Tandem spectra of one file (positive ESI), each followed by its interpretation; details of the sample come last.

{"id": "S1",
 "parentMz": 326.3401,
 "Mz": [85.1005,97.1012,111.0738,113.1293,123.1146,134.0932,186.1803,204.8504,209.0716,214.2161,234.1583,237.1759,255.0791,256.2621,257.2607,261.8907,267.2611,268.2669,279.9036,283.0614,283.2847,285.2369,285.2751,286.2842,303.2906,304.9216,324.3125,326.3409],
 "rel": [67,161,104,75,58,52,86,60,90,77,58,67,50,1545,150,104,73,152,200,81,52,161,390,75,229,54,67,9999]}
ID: [M+H]+ of C21H43NO; a weak lead is amylamine-C16:0, CCCCCCCCCCCCCCCC(=O)NCCCCC or something close to it. Retention 11.0 min.
Assigned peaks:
- 85.1005 C6H13+
- 97.1012 C7H13+
- 214.2161 C13H28NO+
- 256.2621 C16H34NO+ (C5H10 lost)
- 326.3409 precursor

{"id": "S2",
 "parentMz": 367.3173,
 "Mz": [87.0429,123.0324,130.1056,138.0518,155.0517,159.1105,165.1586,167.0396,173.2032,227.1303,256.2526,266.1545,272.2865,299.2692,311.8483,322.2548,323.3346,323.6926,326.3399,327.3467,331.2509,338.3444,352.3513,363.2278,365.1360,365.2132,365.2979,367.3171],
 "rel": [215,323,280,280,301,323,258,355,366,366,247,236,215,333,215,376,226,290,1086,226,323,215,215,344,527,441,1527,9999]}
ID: Ion formula probably C21H44NaO3+. This scan alone may not settle the call. Retention 11.0 min.

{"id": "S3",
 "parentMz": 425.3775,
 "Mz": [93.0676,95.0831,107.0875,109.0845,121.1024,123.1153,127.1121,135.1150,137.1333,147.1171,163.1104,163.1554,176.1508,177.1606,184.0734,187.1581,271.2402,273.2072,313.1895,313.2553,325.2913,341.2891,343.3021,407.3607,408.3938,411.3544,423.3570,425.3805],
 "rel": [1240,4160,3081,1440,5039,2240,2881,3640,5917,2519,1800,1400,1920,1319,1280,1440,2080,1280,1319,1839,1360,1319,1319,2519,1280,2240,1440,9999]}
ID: By mass alone: 163.1554 C6H19N4O+, 147.1171 C11H15+, 123.1153 C9H15+. Retention 11.2 min.

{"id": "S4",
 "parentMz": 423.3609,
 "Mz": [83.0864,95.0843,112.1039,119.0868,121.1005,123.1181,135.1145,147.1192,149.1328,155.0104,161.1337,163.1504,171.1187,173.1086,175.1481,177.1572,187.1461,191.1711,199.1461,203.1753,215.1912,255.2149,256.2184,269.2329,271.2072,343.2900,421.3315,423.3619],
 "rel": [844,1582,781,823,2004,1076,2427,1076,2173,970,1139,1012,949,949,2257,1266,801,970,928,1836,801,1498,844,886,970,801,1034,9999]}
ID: Ion formula probably C30H47O+. Retention 11.3 min.

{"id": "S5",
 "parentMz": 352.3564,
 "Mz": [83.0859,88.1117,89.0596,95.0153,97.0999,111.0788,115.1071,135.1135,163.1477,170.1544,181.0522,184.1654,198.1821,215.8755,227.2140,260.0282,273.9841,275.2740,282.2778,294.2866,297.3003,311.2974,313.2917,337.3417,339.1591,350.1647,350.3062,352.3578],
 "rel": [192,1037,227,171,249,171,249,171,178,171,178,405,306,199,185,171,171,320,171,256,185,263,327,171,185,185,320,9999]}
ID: Ion formula probably C23H46NO+. Retention 11.1 min.

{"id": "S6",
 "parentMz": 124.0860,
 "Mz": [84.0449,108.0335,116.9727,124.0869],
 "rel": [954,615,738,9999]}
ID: Ion formula C6H10N3+; adduct and structure open. This scan alone may not settle the call. Retention 11.1 min.

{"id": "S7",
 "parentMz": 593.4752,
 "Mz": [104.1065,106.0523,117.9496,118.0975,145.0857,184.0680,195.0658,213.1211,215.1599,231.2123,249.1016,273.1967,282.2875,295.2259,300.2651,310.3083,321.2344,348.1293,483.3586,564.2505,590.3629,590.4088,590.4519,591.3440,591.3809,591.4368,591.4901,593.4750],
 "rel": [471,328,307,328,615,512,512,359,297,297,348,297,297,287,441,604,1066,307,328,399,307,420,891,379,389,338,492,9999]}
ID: By mass alone: 145.0857 C7H13O3+, 118.0975 C4H12N3O+, 104.1065 C5H14NO+. Commonly read as 104.1065 (choline), though other structures fit. Retention 11.2 min.

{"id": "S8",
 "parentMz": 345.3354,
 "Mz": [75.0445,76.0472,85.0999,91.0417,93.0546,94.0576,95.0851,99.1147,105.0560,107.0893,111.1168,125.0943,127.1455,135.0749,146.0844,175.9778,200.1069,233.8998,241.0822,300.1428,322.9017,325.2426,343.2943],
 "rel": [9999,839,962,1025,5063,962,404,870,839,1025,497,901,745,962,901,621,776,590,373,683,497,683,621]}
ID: Tentatively the lipid MG O-18:0 (C21H44O3, [M+H]+). Retention 11.0 min.
Assigned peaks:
- 75.0445 C3H7O2+
- 85.0999 C6H13+
- 93.0546 C3H9O3+
- 95.0851 C7H11+
- 111.1168 C8H15+

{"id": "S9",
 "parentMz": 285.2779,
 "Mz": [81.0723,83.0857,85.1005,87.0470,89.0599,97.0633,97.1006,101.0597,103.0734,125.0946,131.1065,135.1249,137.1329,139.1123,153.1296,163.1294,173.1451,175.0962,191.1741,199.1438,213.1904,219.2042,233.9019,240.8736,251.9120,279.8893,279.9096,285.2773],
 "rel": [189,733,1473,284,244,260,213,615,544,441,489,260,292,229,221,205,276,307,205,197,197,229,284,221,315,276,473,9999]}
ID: Ion formula C18H37O2+; adduct and structure open. Retention 11.0 min.

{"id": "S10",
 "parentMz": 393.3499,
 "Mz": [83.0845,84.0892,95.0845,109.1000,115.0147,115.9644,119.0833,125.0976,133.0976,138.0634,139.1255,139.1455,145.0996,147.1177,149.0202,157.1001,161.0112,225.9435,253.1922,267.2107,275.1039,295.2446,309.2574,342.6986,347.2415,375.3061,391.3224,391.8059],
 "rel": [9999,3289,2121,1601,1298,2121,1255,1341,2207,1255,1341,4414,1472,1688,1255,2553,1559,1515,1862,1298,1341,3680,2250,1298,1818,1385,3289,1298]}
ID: By mass alone: 157.1001 C12H13+, 145.0996 C11H13+, 109.1000 C8H13+, 95.0845 C7H11+, 83.0845 C6H11+. Retention 11.1 min.

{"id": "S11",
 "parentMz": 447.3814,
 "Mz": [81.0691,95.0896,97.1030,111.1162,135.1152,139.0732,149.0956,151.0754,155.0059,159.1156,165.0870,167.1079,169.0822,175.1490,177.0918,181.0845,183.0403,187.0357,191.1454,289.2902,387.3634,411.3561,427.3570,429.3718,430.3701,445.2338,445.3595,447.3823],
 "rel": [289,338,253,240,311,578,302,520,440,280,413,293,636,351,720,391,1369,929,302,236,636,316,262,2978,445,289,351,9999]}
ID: Ion formula C29H51O3+; adduct and structure open. Retention 11.2 min.

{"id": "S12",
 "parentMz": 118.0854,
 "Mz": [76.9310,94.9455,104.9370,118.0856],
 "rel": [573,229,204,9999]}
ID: Ion formula probably C5H12NO2+. This scan alone may not settle the call. Retention 11.1 min.

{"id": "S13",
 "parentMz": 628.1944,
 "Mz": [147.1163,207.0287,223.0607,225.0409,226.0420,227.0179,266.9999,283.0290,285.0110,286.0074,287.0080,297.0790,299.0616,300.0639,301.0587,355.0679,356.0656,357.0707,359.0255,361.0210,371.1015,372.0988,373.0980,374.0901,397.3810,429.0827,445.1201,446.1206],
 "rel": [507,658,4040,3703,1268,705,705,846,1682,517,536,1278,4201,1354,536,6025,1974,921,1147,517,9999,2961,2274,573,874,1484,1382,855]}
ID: Likely siloxane background ion. Retention 11.1 min.

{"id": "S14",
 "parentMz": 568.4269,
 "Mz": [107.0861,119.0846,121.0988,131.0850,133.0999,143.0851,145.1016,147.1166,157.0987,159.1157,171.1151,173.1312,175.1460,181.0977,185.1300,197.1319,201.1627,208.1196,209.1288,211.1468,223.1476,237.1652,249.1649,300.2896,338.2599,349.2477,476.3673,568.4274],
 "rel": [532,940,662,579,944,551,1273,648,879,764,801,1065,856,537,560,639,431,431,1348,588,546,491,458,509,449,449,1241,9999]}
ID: By mass alone: 173.1312 C13H17+, 159.1157 C12H15+, 147.1166 C11H15+, 143.0851 C11H11+, 133.0999 C10H13+, 131.0850 C10H11+, 119.0846 C9H11+. Retention 11.2 min.

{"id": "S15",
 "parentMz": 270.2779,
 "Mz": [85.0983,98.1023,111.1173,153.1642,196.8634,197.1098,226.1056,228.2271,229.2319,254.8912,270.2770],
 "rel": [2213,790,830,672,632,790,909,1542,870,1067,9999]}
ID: Ion formula probably C17H36NO+. This scan alone may not settle the call. Retention 11.0 min.

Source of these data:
Organism: Mus musculus
Instrument: maXis
Material: feces
Treatment: Streptococcus with saline
Data set: CalTech murine model autism study
Keywords: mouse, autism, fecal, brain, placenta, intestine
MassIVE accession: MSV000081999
